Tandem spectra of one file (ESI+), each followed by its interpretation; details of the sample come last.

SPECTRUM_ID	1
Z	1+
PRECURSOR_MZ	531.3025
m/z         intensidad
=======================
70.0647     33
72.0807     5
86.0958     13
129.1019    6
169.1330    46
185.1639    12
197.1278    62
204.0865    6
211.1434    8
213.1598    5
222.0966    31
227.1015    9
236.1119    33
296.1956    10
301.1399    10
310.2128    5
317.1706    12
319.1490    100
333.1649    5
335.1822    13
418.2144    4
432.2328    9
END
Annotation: Ion C24H43N4O9+, likely [M+H]+ of C24H42N4O9; structure open. Confidence 0.75. tR 2.9 min.
Peak assignments: 70.0647 = C4H8N+ | 72.0807 = C4H10N+ | 86.0958 = C5H12N+ | 129.1019 = C6H13N2O+ | 169.1330 = C9H17N2O+ | 185.1639 = C10H21N2O+ | 197.1278 = C10H17N2O2+ | 204.0865 = C8H14NO5+ | 211.1434 = C11H19N2O2+ | 213.1598 = C11H21N2O2+ | 222.0966 = C8H16NO6+ | 227.1015 = C10H15N2O4+ | 236.1119 = C9H18NO6+ | 296.1956 = C15H26N3O3+ | 317.1706 = C14H25N2O6+ | 319.1490 = C13H23N2O7+ | 333.1649 = C14H25N2O7+ | 335.1822 = C17H25N3O4+• | 432.2328 = C19H34N3O8+ (loss of C5H9NO)

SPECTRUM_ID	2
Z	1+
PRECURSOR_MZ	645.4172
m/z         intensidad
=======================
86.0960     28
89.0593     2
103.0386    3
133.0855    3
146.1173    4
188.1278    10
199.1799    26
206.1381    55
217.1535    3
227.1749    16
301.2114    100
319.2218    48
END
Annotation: By mass alone: 86.0960 C5H12N+. No confident formula. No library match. tR 3.0 min.

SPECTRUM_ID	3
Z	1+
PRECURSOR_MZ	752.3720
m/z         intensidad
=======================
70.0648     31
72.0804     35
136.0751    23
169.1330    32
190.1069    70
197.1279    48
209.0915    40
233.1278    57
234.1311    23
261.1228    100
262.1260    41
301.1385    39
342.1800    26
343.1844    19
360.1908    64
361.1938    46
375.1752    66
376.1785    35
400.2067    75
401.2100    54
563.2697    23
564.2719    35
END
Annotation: By mass alone: 169.1330 C9H17N2O+, 136.0751 C8H10NO+, 72.0804 C4H10N+, 70.0648 C4H8N+. No confident formula. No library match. tR 3.1 min.

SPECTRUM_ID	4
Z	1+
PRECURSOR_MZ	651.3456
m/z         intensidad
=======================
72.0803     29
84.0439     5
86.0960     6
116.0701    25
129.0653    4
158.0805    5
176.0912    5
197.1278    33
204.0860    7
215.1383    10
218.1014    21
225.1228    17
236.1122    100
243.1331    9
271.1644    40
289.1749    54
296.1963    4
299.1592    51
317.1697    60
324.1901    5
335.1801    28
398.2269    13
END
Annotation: By mass alone: 158.0805 C7H12NO3+, 116.0701 C5H10NO2+, 86.0960 C5H12N+, 84.0439 C4H6NO+, 72.0803 C4H10N+. No confident formula. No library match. tR 3.1 min.

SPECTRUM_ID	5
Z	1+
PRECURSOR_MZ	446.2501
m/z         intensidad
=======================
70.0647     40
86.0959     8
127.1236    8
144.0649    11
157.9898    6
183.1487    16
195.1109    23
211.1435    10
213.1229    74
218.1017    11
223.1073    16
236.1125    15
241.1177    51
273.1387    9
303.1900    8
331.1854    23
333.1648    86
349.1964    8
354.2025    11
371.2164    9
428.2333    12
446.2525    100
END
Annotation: Precursor loses C2H5NO2 to 371.2164. By mass alone: 144.0649 C6H10NO3+, 86.0959 C5H12N+, 70.0647 C4H8N+. Ranked ion formulas (unconfirmed): C20H36N3O8+ (84% of fragment height). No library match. tR 3.1 min.

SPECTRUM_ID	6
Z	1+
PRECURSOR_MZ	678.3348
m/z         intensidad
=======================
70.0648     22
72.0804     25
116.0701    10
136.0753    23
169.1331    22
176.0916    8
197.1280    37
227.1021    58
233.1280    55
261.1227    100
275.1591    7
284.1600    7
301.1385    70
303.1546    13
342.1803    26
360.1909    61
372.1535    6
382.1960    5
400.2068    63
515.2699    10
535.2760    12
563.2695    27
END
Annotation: By mass alone: 169.1331 C9H17N2O+, 136.0753 C8H10NO+, 116.0701 C5H10NO2+, 72.0804 C4H10N+, 70.0648 C4H8N+. No confident formula. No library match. tR 3.1 min.

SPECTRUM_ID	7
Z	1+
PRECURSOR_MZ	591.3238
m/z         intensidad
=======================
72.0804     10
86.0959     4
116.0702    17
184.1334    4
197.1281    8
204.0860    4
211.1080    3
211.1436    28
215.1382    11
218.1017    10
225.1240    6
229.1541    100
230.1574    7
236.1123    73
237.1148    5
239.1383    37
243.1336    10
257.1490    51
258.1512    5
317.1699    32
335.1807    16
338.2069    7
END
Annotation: By mass alone: 116.0702 C5H10NO2+, 72.0804 C4H10N+. No confident formula. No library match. tR 3.5 min.

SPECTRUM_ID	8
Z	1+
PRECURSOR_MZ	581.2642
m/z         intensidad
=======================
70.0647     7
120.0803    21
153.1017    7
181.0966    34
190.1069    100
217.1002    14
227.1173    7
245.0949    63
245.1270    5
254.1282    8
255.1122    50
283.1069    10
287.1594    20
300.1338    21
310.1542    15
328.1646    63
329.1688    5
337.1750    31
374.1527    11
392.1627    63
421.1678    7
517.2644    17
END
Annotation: Ranked ion formulas (unconfirmed): C35H37N2O6+ (93% of fragment height). If right, neutral C35H36N2O6, [M+H]+. If C35H37N2O6+: assigned ions: 392.1627 C27H22NO2+, 374.1527 C27H20NO+, 337.1750 C17H25N2O5+, 287.1594 C13H23N2O5+, 283.1069 C16H15N2O3+, 255.1122 C15H15N2O2+, 245.1270 C14H17N2O2+, 245.0949 C18H13O+, 227.1173 C14H15N2O+, 217.1002 C17H13+, 190.1069 C8H16NO4+, 181.0966 C9H13N2O2+, 153.1017 C8H13N2O+, 120.0803 C8H10N+, 70.0647 C4H8N+. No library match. tR 3.5 min.

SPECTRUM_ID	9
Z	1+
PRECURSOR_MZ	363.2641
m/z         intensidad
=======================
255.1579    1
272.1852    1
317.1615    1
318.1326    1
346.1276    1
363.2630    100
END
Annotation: Best ion formula, uncertain: C21H35N2O3+. tR 3.6 min.

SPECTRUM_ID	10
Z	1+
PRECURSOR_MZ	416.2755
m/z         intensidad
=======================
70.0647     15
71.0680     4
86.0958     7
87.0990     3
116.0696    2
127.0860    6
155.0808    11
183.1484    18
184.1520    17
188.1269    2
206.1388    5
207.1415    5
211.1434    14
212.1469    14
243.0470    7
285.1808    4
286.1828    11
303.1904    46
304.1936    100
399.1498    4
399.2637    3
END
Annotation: Best ion formula, uncertain: C20H38N3O6+. tR 3.6 min.

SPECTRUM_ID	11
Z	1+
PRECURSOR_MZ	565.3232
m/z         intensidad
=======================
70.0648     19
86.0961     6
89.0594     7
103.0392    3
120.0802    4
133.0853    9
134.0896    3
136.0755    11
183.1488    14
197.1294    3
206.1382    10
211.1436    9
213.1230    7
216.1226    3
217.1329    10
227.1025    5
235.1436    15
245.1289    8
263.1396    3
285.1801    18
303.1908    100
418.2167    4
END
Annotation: Best ion formula, uncertain: C23H50NO14+. The selected precursor is its M+1 isotope peak. tR 3.7 min.

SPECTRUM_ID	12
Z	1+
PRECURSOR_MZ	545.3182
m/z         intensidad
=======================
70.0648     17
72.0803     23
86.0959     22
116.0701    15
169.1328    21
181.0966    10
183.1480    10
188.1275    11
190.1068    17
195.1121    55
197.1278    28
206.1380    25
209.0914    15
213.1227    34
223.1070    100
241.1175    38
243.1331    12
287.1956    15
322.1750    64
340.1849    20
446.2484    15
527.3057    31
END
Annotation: Precursor loses H2O to 527.3057. Ranked ion formulas (unconfirmed): C25H45N4O9+ (100% of fragment height). If right, neutral C25H44N4O9, [M+H]+. If C25H45N4O9+: fragment formulas: 527.3057 C25H43N4O8+, 446.2484 C20H36N3O8+, 340.1849 C16H26N3O5+, 322.1750 C16H24N3O4+, 287.1956 C14H27N2O4+, 243.1331 C11H19N2O4+, 241.1175 C11H17N2O4+, 223.1070 C11H15N2O3+, 213.1227 C10H17N2O3+, 209.0914 C10H13N2O3+, 206.1380 C9H20NO4+, 197.1278 C10H17N2O2+, 195.1121 C10H15N2O2+, 190.1068 C8H16NO4+, 188.1275 C9H18NO3+, 183.1480 C10H19N2O+, 181.0966 C9H13N2O2+, 169.1328 C9H17N2O+, 116.0701 C5H10NO2+, 86.0959 C5H12N+, 72.0803 C4H10N+, 70.0648 C4H8N+. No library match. tR 3.8 min.

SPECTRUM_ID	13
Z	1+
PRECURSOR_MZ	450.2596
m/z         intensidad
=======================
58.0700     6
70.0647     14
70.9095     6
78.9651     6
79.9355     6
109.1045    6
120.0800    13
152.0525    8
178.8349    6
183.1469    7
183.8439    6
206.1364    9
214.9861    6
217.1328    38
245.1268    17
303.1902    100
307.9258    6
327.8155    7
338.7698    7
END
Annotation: By mass alone: 120.0800 C8H10N+, 70.0647 C4H8N+. Ranked ion formulas (unconfirmed): C23H36N3O6+ (44% of fragment height). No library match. tR 3.9 min.

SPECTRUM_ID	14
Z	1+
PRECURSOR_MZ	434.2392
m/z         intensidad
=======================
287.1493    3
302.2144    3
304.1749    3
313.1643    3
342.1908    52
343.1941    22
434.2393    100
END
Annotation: Ranked ion formulas (unconfirmed): C20H36NO9+ (82% of fragment height). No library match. tR 4.4 min.

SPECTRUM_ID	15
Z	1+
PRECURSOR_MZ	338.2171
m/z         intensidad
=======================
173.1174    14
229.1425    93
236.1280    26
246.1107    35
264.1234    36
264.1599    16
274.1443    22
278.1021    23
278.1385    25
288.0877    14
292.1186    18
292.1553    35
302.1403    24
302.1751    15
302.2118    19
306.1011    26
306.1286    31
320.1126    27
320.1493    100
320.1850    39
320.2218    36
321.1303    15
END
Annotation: No confident formula. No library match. tR 4.5 min.

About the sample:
Source given for the study: environmental samples
Mass spectrometer: LTQ Orbitrap Elite
Material: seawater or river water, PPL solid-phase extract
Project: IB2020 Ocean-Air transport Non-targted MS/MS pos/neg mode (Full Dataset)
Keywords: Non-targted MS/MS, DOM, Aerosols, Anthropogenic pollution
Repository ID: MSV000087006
